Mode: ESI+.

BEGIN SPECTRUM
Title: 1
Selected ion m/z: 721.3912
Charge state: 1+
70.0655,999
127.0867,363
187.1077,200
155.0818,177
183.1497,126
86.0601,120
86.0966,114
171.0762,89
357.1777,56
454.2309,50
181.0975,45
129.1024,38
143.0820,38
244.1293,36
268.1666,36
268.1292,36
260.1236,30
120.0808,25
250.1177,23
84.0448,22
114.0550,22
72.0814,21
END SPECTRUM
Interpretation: Ion formula probably C33H53N8O10+. (p = 0.59). RT 253 s.

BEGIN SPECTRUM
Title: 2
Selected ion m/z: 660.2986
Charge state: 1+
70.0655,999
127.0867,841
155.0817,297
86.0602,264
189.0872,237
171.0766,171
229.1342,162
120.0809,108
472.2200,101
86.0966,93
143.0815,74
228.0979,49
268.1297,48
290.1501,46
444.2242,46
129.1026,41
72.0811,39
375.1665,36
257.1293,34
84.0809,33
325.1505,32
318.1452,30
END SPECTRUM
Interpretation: Ion formula probably C30H42N7O10+. (p = 0.59). RT 255 s.

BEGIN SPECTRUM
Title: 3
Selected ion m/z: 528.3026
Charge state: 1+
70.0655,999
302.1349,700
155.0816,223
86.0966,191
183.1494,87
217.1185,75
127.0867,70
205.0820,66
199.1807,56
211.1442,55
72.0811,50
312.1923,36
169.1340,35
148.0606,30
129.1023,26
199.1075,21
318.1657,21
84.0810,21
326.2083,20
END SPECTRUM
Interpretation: Ion C24H42N5O8+, likely [M+H]+ of C24H41N5O8; structure open. This scan alone may not settle the call. (p = 0.92). RT 267 s.

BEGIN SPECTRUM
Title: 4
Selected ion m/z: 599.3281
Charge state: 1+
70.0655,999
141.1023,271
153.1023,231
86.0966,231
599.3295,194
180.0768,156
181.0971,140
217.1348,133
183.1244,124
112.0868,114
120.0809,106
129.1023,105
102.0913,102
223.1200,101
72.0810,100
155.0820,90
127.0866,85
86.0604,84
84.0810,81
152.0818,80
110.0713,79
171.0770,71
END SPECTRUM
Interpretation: Low-mass fragments fit 153.1023 C8H13N2O+, 141.1023 C7H13N2O+, 129.1023 C6H13N2O+, 120.0809 C8H10N+, 112.0868 C5H10N3+, 102.0913 C5H12NO+, 86.0966 C5H12N+, 70.0655 C4H8N+. Possible markers: 86.0966 (leucine or isoleucine immonium), 70.0655 (proline immonium). No confident formula. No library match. RT 277 s.

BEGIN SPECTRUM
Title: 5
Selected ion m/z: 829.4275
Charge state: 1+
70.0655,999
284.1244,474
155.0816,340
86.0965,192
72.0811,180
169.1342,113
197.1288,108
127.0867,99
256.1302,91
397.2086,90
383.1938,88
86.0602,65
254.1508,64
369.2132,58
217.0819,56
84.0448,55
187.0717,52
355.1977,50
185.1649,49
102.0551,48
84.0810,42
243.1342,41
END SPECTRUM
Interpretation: Assigned ions: 284.1244 C12H18N3O5+, 169.1342 C9H17N2O+, 155.0816 C7H11N2O2+, 86.0965 C5H12N+, 72.0811 C4H10N+, 70.0655 C4H8N+. Ion formula probably C36H61N8O14+. (p = 0.78). RT 282 s.

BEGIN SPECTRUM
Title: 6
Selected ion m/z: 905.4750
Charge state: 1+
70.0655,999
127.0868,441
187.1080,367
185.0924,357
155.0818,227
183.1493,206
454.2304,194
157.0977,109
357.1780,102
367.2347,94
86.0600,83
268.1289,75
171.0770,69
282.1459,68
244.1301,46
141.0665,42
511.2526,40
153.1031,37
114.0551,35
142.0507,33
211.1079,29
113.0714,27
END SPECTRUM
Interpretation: Low-mass fragments fit 171.0770 C7H11N2O3+, 157.0977 C7H13N2O2+, 155.0818 C7H11N2O2+, 127.0868 C6H11N2O+, 86.0600 C4H8NO+, 70.0655 C4H8N+. Possible markers: 70.0655 (proline immonium). No confident formula. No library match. RT 289 s.

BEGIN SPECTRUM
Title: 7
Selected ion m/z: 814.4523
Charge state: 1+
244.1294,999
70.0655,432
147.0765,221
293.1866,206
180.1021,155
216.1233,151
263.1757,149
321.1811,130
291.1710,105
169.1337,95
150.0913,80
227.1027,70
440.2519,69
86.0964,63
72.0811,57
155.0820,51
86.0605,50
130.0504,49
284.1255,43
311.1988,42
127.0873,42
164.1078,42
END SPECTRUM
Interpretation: Low-mass fragments fit 169.1337 C9H17N2O+, 155.0820 C7H11N2O2+, 150.0913 C9H12NO+, 147.0765 C5H11N2O3+, 86.0964 C5H12N+, 72.0811 C4H10N+, 70.0655 C4H8N+. Possible markers: 70.0655 (proline immonium). No confident formula. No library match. RT 293 s.

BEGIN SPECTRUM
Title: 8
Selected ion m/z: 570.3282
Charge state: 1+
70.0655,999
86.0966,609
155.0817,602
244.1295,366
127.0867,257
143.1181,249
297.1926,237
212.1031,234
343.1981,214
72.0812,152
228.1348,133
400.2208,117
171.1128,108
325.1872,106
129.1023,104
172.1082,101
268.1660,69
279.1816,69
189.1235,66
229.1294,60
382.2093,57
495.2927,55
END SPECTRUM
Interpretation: Assigned ions: 155.0817 C7H11N2O2+, 86.0966 C5H12N+, 70.0655 C4H8N+. Ion formula probably C25H44N7O8+. (p = 0.53). RT 295 s.

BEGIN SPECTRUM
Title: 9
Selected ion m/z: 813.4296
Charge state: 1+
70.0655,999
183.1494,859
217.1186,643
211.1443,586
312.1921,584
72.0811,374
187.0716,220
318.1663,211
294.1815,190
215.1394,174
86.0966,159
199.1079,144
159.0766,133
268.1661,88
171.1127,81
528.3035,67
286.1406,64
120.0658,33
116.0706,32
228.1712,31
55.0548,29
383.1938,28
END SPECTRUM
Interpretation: Low-mass fragments fit 171.1127 C8H15N2O2+, 159.0766 C6H11N2O3+, 86.0966 C5H12N+, 72.0811 C4H10N+, 70.0655 C4H8N+. Possible markers: 86.0966 (leucine or isoleucine immonium), 70.0655 (proline immonium). No confident formula. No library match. RT 298 s.

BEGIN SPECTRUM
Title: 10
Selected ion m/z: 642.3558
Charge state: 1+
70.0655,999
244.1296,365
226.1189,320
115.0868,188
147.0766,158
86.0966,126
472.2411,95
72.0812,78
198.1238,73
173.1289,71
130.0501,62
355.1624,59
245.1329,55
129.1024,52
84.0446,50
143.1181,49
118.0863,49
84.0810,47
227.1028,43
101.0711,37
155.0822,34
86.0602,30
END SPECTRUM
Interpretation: Low-mass fragments fit 173.1289 C8H17N2O2+, 147.0766 C5H11N2O3+, 130.0501 C5H8NO3+, 129.1024 C6H13N2O+, 115.0868 C5H11N2O+, 86.0966 C5H12N+, 72.0812 C4H10N+, 70.0655 C4H8N+. Possible markers: 70.0655 (proline immonium). No confident formula. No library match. RT 299 s.

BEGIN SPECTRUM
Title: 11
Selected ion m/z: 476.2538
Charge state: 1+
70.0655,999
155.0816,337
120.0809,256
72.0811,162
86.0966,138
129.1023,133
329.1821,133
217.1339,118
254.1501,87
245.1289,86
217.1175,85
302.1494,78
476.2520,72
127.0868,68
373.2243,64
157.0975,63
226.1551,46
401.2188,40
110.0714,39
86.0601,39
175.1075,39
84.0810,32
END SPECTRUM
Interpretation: Low-mass fragments fit 157.0975 C7H13N2O2+, 155.0816 C7H11N2O2+, 129.1023 C6H13N2O+, 127.0868 C6H11N2O+, 120.0809 C8H10N+, 86.0966 C5H12N+, 72.0811 C4H10N+, 70.0655 C4H8N+. Possible markers: 120.0809 (phenylalanine immonium), 70.0655 (proline immonium). No confident formula. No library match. RT 300 s.

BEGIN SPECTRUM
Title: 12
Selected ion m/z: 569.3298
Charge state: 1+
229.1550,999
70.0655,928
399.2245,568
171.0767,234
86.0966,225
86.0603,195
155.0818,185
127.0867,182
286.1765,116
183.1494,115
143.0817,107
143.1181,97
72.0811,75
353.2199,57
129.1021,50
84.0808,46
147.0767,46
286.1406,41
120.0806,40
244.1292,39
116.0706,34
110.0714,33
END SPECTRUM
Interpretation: Ion formula probably C24H46N6NaO8+. This spectrum alone may not be enough to confirm it. (p = 0.62). RT 301 s.
Candidates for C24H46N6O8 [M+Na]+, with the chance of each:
CC(=O)N(O)CCCCCNC(=O)CCC(=O)N(O)CCCCCNC(=O)CCC(=O)N(O)CCCCN: 0.26
CC(=O)N(O)CCCCN=C(O)CCC(=O)N(O)CCCCCN=C(O)CCC(=O)N(O)CCCCCN: 0.03
not listed: 0.71

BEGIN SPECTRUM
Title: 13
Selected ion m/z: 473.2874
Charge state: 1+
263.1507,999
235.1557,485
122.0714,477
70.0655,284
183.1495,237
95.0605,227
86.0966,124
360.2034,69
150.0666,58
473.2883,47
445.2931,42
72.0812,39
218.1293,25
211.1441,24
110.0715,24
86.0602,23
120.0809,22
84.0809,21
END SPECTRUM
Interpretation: Low-mass fragments fit 122.0714 C6H8N3+, 95.0605 C5H7N2+, 86.0966 C5H12N+, 70.0655 C4H8N+. Possible markers: 70.0655 (proline immonium). Ranked ion formulas (unconfirmed): C24H37N6O4+ (score 0.24, explains 100%). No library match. RT 305 s.

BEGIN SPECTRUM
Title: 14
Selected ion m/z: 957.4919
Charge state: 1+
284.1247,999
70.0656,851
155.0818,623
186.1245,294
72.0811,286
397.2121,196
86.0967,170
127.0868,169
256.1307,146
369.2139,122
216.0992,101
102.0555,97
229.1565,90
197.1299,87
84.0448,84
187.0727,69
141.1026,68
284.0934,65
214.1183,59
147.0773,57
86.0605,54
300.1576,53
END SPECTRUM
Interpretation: Ion formula probably C41H69N10O16+. (p = 0.69). RT 308 s.

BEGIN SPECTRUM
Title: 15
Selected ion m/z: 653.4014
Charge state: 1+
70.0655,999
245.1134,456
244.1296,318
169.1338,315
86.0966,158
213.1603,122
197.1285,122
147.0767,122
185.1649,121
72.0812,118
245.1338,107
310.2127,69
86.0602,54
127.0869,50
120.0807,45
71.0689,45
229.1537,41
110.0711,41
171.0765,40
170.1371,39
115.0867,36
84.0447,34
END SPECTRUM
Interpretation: Low-mass fragments fit 169.1338 C9H17N2O+, 147.0767 C5H11N2O3+, 127.0869 C6H11N2O+, 86.0966 C5H12N+, 86.0602 C4H8NO+, 72.0812 C4H10N+, 70.0655 C4H8N+. Possible markers: 86.0966 (leucine or isoleucine immonium), 70.0655 (proline immonium). No confident formula. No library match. RT 312 s.

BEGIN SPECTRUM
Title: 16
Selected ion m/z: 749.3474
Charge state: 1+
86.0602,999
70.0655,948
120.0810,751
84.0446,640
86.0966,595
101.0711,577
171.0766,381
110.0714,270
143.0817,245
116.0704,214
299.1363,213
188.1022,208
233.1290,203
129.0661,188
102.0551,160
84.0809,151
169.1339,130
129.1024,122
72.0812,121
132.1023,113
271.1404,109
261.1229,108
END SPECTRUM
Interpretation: Fragments: 120.0810 C8H10N+, 86.0602 C4H8NO+, 70.0655 C4H8N+. Ion formula probably C33H49N8O12+. (p = 0.50). RT 314 s.

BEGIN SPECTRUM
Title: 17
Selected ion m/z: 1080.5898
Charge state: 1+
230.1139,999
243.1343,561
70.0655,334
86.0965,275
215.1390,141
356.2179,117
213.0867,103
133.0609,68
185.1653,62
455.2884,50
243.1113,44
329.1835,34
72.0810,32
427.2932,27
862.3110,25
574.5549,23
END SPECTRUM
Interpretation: Low-mass fragments fit 86.0965 C5H12N+, 70.0655 C4H8N+. Possible markers: 86.0965 (leucine or isoleucine immonium), 70.0655 (proline immonium). No confident formula. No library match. RT 319 s.

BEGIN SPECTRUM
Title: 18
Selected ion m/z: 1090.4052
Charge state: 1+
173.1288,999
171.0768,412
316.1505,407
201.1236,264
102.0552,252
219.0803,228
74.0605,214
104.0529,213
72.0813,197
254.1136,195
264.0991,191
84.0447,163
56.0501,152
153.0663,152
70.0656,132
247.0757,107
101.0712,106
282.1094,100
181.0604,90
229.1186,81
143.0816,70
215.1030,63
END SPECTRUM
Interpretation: Low-mass fragments fit 173.1288 C8H17N2O2+, 171.0768 C7H11N2O3+, 153.0663 C7H9N2O2+, 102.0552 C4H8NO2+, 84.0447 C4H6NO+, 74.0605 C3H8NO+, 72.0813 C4H10N+, 56.0501 C3H6N+. Possible markers: 84.0447 (glutamate or glutamine fragment). No confident formula. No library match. RT 319 s.

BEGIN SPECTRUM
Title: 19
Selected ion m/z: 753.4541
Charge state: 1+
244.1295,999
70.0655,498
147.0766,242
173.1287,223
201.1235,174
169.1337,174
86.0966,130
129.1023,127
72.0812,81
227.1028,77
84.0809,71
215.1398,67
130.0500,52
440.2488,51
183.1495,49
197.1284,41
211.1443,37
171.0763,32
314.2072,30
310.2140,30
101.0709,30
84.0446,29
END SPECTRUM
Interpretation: Low-mass fragments fit 173.1287 C8H17N2O2+, 169.1337 C9H17N2O+, 147.0766 C5H11N2O3+, 129.1023 C6H13N2O+, 86.0966 C5H12N+, 84.0809 C5H10N+, 72.0812 C4H10N+, 70.0655 C4H8N+. Possible markers: 70.0655 (proline immonium). No confident formula. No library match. RT 325 s.

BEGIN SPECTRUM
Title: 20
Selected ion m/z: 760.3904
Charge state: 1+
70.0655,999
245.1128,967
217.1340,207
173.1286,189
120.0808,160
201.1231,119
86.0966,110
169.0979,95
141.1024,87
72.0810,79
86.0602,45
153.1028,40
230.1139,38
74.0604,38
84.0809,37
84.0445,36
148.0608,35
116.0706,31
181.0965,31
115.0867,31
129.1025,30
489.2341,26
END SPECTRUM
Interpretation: Assigned ions: 245.1128 C10H17N2O5+, 217.1340 C13H17N2O+, 70.0655 C4H8N+. Ion formula probably C36H54N7O11+. (p = 0.65). RT 327 s.

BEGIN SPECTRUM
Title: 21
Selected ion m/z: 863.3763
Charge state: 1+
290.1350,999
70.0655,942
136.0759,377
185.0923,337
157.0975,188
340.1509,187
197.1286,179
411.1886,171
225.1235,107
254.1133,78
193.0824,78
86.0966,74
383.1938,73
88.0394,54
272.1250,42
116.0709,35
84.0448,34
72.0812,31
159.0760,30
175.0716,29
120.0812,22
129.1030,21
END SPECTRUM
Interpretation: Low-mass fragments fit 157.0975 C7H13N2O2+, 136.0759 C8H10NO+, 88.0394 C3H6NO2+, 86.0966 C5H12N+, 70.0655 C4H8N+. Possible markers: 136.0759 (tyrosine immonium), 70.0655 (proline immonium). No confident formula. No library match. RT 356 s.

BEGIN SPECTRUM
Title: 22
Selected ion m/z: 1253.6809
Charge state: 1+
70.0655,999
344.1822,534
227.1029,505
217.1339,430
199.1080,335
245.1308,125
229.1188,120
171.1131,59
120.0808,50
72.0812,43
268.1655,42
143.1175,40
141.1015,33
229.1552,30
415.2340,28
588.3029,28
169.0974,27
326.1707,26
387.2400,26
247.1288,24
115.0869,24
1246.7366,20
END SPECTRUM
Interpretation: Low-mass fragments fit 171.1131 C8H15N2O2+, 120.0808 C8H10N+, 70.0655 C4H8N+. Possible markers: 70.0655 (proline immonium). No confident formula. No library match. RT 366 s.

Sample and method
Instrument: Q Exactive
Run details: method: C18 reverse phase, positive mode, Q Exactive; time: 72 h; extract: C18 SPE, methanol-water (1:1); run type: medium control; medium: PSB; treatment: no food extract (control)
Study: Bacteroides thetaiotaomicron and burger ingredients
